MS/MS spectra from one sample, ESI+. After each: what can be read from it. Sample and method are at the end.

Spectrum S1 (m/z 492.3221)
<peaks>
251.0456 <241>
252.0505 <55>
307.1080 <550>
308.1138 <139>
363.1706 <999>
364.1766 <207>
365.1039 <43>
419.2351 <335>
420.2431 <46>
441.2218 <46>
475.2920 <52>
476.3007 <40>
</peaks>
[M+NH4]+ of C28H43O4P; best candidate, uncertain: bis(2,4-ditert-butylphenyl) hydrogen phosphate, CC(C)(C)c1ccc(OP(=O)(O)Oc2ccc(C(C)(C)C)cc2C(C)(C)C)c(C(C)(C)C)c1. Likely class: Organic phosphoric acids and derivatives. Estimated probability 0.63. tR 495 s.
Annotated peaks: 307.1080 = C16H20O4P+; 363.1706 = C20H28O4P+; 475.2920 = C28H44O4P+
Structure candidates for C28H43O4P [M+NH4]+, most likely first: bis(2,4-ditert-butylphenyl) hydrogen phosphate, CC(C)(C)c1ccc(OP(=O)(O)Oc2ccc(C(C)(C)C)cc2C(C)(C)C)c(C(C)(C)C)c1: 0.63; bis(2,6-ditert-butylphenyl) hydrogen phosphate, CC(C)(C)c1cccc(C(C)(C)C)c1OP(=O)(O)Oc1c(C(C)(C)C)cccc1C(C)(C)C: 0.04; bis(3,5-ditert-butylphenyl) hydrogen phosphate, CC(C)(C)c1cc(OP(=O)(O)Oc2cc(C(C)(C)C)cc(C(C)(C)C)c2)cc(C(C)(C)C)c1: 0.03; none of these: 0.30

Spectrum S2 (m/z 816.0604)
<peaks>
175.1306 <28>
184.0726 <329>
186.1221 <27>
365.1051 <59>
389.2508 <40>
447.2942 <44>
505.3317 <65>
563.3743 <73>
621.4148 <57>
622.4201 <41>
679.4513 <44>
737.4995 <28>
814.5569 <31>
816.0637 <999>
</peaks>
No formula scored well. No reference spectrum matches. tR 613 s.

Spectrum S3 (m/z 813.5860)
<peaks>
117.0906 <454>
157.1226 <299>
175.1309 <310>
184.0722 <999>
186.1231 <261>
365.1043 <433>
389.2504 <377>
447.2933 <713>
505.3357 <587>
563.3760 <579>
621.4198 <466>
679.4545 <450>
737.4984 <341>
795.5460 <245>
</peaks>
By mass alone: 117.0906 C6H13O2+. No formula scored well. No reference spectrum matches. tR 616 s.

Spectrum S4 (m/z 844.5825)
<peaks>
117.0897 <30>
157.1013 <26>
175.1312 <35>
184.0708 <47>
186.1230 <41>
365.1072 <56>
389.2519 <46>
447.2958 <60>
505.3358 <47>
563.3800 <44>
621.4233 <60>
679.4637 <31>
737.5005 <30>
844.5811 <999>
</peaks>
Ion formula probably C49H83NO8P+. This scan alone may not settle the call. Estimated probability 0.71. tR 627 s.
Annotated peaks: 117.0897 = C6H13O2+; 175.1312 = C9H19O3+; 184.0708 = C5H15NO4P+; 447.2958 = C27H44O3P+; 563.3800 = C33H56O5P+; 621.4233 = C36H62O6P+; 737.5005 = C42H74O8P+; 844.5811 = precursor

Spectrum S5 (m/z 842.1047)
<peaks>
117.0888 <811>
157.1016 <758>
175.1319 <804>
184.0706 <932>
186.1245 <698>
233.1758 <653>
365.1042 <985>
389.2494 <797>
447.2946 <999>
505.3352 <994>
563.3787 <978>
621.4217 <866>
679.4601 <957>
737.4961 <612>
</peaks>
No formula scored well. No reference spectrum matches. tR 627 s.

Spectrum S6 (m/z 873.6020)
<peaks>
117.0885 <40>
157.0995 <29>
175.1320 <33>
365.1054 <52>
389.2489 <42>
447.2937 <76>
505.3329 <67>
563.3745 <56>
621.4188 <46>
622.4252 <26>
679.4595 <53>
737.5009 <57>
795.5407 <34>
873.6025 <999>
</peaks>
By mass alone: 157.0995 C12H13+. No formula scored well. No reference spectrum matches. tR 640 s.

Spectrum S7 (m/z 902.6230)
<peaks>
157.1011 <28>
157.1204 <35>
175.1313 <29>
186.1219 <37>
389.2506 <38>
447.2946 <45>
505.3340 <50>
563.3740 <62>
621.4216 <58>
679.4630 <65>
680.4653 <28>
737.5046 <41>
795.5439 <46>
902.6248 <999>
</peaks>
No formula scored well. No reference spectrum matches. tR 652 s.

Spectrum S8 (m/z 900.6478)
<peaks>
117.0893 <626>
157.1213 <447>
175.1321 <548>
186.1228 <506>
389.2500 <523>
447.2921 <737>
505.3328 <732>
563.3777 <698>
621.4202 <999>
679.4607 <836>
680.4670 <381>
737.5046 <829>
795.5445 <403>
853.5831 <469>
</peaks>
By mass alone: 157.1213 C9H17O2+. No formula scored well. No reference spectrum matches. tR 653 s.

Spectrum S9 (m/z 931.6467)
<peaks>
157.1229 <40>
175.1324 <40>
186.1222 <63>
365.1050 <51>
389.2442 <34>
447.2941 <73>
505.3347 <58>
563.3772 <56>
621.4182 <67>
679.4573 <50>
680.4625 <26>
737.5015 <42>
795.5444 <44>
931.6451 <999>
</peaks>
No formula scored well. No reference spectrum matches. tR 663 s.

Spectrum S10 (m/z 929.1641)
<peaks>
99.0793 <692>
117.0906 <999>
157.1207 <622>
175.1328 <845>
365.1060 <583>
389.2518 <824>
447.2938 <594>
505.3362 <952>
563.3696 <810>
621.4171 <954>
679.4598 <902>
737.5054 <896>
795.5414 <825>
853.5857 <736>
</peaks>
By mass alone: 117.0906 C6H13O2+. No formula scored well. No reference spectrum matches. tR 665 s.

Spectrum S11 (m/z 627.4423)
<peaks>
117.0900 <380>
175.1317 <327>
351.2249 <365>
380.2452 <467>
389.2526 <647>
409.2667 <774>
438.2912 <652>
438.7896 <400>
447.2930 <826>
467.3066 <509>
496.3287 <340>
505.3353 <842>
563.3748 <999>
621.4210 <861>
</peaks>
By mass alone: 117.0900 C6H13O2+. No formula scored well. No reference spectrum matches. tR 666 s.

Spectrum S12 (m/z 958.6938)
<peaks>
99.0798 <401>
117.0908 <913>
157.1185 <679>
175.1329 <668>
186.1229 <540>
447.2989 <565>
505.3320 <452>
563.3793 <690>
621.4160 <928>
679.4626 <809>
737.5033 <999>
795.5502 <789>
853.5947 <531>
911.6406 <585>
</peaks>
By mass alone: 117.0908 C6H13O2+, 99.0798 C6H11O+. No formula scored well. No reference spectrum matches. tR 681 s.

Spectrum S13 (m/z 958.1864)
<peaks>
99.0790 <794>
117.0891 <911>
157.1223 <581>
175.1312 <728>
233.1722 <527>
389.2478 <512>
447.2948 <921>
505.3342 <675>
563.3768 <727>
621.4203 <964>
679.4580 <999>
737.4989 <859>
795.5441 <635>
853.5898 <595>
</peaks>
No formula scored well. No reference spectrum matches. tR 683 s.

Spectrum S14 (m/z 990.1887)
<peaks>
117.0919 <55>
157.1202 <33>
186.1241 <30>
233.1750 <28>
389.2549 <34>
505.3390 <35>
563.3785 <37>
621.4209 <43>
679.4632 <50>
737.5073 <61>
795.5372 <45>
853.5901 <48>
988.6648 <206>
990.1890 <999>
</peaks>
No formula scored well. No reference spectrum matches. tR 695 s.

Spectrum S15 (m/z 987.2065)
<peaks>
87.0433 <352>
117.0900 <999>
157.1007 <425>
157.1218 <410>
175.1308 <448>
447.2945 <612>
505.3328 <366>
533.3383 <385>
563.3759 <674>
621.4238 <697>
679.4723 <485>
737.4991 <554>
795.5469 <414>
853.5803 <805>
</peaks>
By mass alone: 87.0433 C4H7O2+. No formula scored well. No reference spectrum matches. tR 697 s.

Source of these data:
Source given for the study: food metagenome
Acquired on: maXis
Method: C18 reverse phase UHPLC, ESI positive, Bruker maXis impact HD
Material: Hard_candy
Setting: solid material, frozen
Extract: ethanol-water (19:1)
Food category: food_source_plant
Study: GFOP - Food - Beverage - Data set 1
MassIVE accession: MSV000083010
